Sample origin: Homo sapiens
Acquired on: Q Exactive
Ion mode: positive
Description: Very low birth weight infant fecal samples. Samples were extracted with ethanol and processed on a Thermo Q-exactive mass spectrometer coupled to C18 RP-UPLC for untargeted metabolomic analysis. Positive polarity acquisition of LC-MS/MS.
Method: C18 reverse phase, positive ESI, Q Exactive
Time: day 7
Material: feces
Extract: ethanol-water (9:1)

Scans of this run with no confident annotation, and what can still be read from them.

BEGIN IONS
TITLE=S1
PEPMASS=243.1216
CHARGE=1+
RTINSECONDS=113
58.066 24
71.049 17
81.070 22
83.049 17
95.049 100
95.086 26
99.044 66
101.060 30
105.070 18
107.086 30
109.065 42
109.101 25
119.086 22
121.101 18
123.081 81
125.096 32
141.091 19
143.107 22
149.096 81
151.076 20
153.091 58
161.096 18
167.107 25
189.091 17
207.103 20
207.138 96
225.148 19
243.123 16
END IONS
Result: Likely formula C12H18O5 ([M+H]+, ion C12H19O5+).
Fragment ions: 71.049: C4H7O+; 81.070: C6H9+; 83.049: C5H7O+; 95.049: C6H7O+; 95.086: C7H11+; 99.044: C5H7O2+; 101.060: C5H9O2+; 105.070: C8H9+; 107.086: C8H11+; 109.065: C7H9O+; 109.101: C8H13+; 119.086: C9H11+; 121.101: C9H13+; 123.081: C8H11O+; 125.096: C8H13O+; 141.091: C8H13O2+; 143.107: C8H15O2+; 149.096: C10H13O+ (C2H6O4 lost); 151.076: C9H11O2+ (C3H8O3 lost); 153.091: C9H13O2+ (C3H6O3 lost); 161.096: C11H13O+ (CH6O4 lost); 167.107: C10H15O2+ (C2H4O3 lost); 189.091: C12H13O2+ (3 H2O lost); 207.103: C12H15O3+ (2 H2O lost); 243.123: C12H19O5+ (precursor)

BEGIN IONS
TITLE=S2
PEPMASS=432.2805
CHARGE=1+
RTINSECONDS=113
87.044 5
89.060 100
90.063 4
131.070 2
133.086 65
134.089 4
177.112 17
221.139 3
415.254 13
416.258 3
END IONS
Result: [M+NH4]+ of C18H38O10, probably Nonaethylene glycol, OCCOCCOCCOCCOCCOCCOCCOCCOCCO. Likely class: Organooxygen compounds.
Fragment ions: 87.044: C4H7O2+; 89.060: C4H9O2+; 133.086: C6H13O3+; 177.112: C8H17O4+; 415.254: C18H39O10+ (NH3 lost)
Possible structures for C18H38O10 [M+NH4]+ (probability): Nonaethylene glycol, OCCOCCOCCOCCOCCOCCOCCOCCOCCO: 0.88; none of these: 0.12

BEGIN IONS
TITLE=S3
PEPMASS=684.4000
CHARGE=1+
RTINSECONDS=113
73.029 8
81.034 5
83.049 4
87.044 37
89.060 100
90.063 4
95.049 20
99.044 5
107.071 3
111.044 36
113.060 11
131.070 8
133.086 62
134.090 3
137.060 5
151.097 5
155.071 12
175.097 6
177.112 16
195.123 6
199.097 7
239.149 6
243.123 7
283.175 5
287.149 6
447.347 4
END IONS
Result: Fragments with one fitting formula: 89.060 C4H9O2+, 87.044 C4H7O2+, 73.029 C3H5O2+. No formula scored well. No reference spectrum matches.

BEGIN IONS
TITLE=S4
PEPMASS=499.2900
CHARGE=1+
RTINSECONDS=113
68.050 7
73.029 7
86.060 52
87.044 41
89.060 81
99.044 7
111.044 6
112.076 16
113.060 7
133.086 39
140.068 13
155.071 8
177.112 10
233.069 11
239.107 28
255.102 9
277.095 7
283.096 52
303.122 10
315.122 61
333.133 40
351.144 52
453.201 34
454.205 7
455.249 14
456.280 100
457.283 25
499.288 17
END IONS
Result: Fragments with one fitting formula: 89.060 C4H9O2+, 87.044 C4H7O2+, 86.060 C4H8NO+, 73.029 C3H5O2+, 68.050 C4H6N+. No formula scored well. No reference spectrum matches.

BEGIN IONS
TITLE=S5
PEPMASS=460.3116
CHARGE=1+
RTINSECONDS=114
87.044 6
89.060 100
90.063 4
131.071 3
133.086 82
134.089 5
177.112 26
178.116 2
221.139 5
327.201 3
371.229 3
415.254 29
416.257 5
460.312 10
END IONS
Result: [M+NH4]+ of C20H42O10; best candidate, uncertain: PEG-10EO, CCOCCOCCOCCOCCOCCOCCOCCOCCOCCO. Likely class: Organooxygen compounds.
Fragment ions: 87.044: C4H7O2+; 89.060: C4H9O2+; 133.086: C6H13O3+; 177.112: C8H17O4+; 221.139: C10H21O5+; 415.254: C18H39O10+ (C2H7N lost); 460.312: C20H46NO10+ (precursor)
Possible structures for C20H42O10 [M+NH4]+ (probability): PEG-10EO, CCOCCOCCOCCOCCOCCOCCOCCOCCOCCO: 0.55; none of these: 0.45

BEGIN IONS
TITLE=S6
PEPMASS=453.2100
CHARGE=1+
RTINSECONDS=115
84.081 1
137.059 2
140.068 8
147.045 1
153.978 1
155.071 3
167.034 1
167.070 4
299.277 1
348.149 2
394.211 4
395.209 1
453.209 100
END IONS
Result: Fragments with one fitting formula: 155.071 C8H11O3+, 84.081 C5H10N+. No formula scored well. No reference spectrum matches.

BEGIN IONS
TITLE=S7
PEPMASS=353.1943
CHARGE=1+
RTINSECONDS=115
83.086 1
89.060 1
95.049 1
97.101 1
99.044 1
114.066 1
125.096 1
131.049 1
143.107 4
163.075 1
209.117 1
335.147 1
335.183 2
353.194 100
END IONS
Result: Best ion formula, uncertain: C17H30NaO6+. A better scan would help confirm this.
Fragment ions: 83.086: C6H11+; 89.060: C4H9O2+; 95.049: C6H7O+; 97.101: C7H13+; 99.044: C5H7O2+; 125.096: C8H13O+; 131.049: C9H7O+; 143.107: C8H15O2+; 163.075: C10H11O2+; 209.117: C12H17O3+; 335.183: C17H28NaO5+ (H2O lost); 353.194: C17H30NaO6+ (precursor)

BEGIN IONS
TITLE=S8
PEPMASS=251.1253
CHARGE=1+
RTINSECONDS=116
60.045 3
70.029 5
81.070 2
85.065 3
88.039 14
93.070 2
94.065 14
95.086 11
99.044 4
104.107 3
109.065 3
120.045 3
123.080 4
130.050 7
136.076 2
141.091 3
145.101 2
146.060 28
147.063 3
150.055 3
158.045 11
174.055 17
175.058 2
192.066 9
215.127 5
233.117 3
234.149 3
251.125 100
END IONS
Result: The ion is C12H20NaO4+. A better scan would help confirm this.

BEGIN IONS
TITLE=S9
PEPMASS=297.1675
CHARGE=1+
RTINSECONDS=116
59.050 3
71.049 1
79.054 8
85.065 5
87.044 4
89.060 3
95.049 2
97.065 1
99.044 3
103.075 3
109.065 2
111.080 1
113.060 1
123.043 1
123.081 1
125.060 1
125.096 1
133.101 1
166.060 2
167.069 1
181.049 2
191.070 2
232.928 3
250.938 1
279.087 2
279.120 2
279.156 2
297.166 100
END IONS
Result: Best ion formula, uncertain: C14H26NaO5+.
Fragment ions: 59.050: C3H7O+; 71.049: C4H7O+; 79.054: C6H7+; 85.065: C5H9O+; 87.044: C4H7O2+; 89.060: C4H9O2+; 95.049: C6H7O+; 97.065: C6H9O+; 99.044: C5H7O2+; 103.075: C5H11O2+; 109.065: C7H9O+; 111.080: C7H11O+; 113.060: C6H9O2+; 123.043: C5H8NaO2+; 123.081: C8H11O+; 125.060: C7H9O2+; 125.096: C8H13O+; 133.101: C10H13+; 167.069: C7H12NaO3+; 279.156: C14H24NaO4+ (H2O lost); 297.166: C14H26NaO5+ (precursor)

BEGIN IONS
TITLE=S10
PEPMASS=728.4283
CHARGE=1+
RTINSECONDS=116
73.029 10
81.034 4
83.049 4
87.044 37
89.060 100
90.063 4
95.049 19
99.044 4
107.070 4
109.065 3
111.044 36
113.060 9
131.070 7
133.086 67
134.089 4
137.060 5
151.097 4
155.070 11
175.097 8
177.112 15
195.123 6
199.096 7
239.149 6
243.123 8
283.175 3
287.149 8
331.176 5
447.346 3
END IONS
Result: Fragments with one fitting formula: 89.060 C4H9O2+, 87.044 C4H7O2+, 73.029 C3H5O2+. No formula scored well. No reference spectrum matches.

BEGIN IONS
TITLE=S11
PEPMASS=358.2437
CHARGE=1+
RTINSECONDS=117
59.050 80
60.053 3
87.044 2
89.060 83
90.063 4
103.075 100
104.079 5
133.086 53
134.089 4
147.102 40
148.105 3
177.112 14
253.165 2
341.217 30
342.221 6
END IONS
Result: [M+NH4]+ of C15H32O8, probably COCCOCCOCCOCCOCCOCCOCCO. Likely class: Organooxygen compounds.
Fragment ions: 59.050: C3H7O+; 89.060: C4H9O2+; 103.075: C5H11O2+; 133.086: C6H13O3+; 147.102: C7H15O3+; 177.112: C8H17O4+; 341.217: C15H33O8+ (NH3 lost)
Possible structures for C15H32O8 [M+NH4]+ (probability): COCCOCCOCCOCCOCCOCCOCCO: 0.75; none of these: 0.25

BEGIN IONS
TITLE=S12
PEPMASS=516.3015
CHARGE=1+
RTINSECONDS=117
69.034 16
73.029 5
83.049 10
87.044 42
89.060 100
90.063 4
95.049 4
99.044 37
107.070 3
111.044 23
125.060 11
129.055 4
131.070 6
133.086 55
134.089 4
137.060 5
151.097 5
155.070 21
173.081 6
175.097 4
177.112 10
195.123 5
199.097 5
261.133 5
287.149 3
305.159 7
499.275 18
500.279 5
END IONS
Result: Best ion formula, uncertain: C22H46NO12+.
Fragment ions: 69.034: C4H5O+; 73.029: C3H5O2+; 83.049: C5H7O+; 87.044: C4H7O2+; 89.060: C4H9O2+; 95.049: C6H7O+; 99.044: C5H7O2+; 111.044: C6H7O2+; 125.060: C7H9O2+; 129.055: C6H9O3+; 131.070: C6H11O3+; 133.086: C6H13O3+; 137.060: C8H9O2+; 151.097: C6H15O4+; 155.070: C8H11O3+; 173.081: C8H13O4+; 175.097: C8H15O4+; 177.112: C8H17O4+; 195.123: C8H19O5+; 199.097: C10H15O4+; 261.133: C12H21O6+; 499.275: C22H43O12+ (NH3 lost)
Possible structures for C22H42O12 [M+NH4]+ (probability): OCCOCCOCCOCCOC1COC2C(OCCOCCOCCOCCO)COC12: 0.28; O=C(CCCCC(=O)OCCOCCOCCOCCO)OCCOCCOCCOCCO: 0.06; OCCOCCOCCOCCOCCOC1COC2C(OCCOCCOCCO)COC12 (in silico): 0.03; none of these: 0.63

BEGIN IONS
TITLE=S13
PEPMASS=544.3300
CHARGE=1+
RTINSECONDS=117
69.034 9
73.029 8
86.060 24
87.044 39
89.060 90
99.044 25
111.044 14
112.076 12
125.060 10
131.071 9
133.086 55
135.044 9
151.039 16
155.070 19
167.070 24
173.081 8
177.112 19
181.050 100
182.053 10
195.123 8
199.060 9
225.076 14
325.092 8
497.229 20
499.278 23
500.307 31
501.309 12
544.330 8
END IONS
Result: Best ion formula, uncertain: C24H50NO12+.
Fragment ions: 69.034: C4H5O+; 73.029: C3H5O2+; 87.044: C4H7O2+; 89.060: C4H9O2+; 99.044: C5H7O2+; 111.044: C6H7O2+; 125.060: C7H9O2+; 131.071: C6H11O3+; 133.086: C6H13O3+; 135.044: C8H7O2+; 151.039: C8H7O3+; 155.070: C8H11O3+; 167.070: C9H11O3+; 173.081: C8H13O4+; 177.112: C8H17O4+; 181.050: C9H9O4+; 195.123: C8H19O5+; 199.060: C9H11O5+; 225.076: C11H13O5+; 499.278: C22H43O12+ (C2H7N lost); 500.307: C22H46NO11+ (C2H4O lost); 544.330: C24H50NO12+ (precursor)

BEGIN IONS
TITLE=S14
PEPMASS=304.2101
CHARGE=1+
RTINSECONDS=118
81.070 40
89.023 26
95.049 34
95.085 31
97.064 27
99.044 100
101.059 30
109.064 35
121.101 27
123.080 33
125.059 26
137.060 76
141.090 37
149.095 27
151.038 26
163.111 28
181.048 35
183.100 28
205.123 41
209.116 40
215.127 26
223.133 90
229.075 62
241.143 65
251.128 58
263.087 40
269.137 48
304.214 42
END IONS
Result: Fragments with one fitting formula: 121.101 C9H13+, 95.085 C7H11+, 89.023 C3H5O3+, 81.070 C6H9+. Formula candidates: C15H30NO5+, score 0.25. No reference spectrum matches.

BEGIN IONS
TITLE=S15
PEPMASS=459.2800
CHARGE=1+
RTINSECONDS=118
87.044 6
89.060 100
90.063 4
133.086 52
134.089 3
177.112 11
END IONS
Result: [M+H]+ of C20H42O11, probably decaethylene glycol, OCCOCCOCCOCCOCCOCCOCCOCCOCCOCCO. Likely class: Organooxygen compounds.
Fragment ions: 87.044: C4H7O2+; 89.060: C4H9O2+; 133.086: C6H13O3+; 177.112: C8H17O4+
Possible structures for C20H42O11 [M+H]+ (probability): decaethylene glycol, OCCOCCOCCOCCOCCOCCOCCOCCOCCOCCO: 0.78; none of these: 0.22
